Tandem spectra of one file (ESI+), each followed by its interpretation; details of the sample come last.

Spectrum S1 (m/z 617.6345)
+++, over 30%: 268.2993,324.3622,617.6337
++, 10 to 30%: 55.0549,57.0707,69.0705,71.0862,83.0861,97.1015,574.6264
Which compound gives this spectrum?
Tentative composition C41H81N2O+. (p = 0.53). Elutes at 17.6 min.
Ranked candidates for C41H80N2O [M+H]+: CCCCCCCCC=CCCCCCCCCCCCCNC(=O)NCCCCCCCCC=CCCCCCCCC (in silico): 16% | other: 84%
Peak formulas, by exact mass: 617.6337 C41H81N2O+ precursor | 324.3622 C22H46N+ | 97.1015 C7H13+ | 83.0861 C6H11+ | 71.0862 C5H11+ | 69.0705 C5H9+ | 57.0707 C4H9+ | 55.0549 C4H7+

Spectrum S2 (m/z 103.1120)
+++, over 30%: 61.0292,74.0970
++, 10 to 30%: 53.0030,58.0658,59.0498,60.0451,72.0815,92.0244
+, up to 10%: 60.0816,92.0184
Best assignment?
Small ions: 74.0970 C4H12N+. Elutes at 17.6 min.

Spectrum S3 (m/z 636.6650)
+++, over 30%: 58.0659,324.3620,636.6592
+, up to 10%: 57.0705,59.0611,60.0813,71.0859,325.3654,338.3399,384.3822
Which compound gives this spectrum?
Small ions: 71.0859 C5H11+, 60.0813 C3H10N+, 57.0705 C4H9+. Elutes at 17.7 min.

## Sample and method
Organism: Homo sapiens
MS platform: Q-Exactive MS
Study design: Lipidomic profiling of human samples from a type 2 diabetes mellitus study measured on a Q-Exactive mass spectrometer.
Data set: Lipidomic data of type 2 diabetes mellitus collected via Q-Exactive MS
